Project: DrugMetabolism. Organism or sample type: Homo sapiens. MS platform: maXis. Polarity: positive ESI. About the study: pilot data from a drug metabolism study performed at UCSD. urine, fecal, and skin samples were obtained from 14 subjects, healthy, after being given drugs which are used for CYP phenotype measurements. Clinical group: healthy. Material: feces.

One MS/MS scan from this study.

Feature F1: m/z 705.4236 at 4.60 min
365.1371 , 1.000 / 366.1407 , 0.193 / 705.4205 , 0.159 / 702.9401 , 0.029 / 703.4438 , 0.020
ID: Tentative formulas, best first: C39H61O11+ (score 0.09, explains 83%).
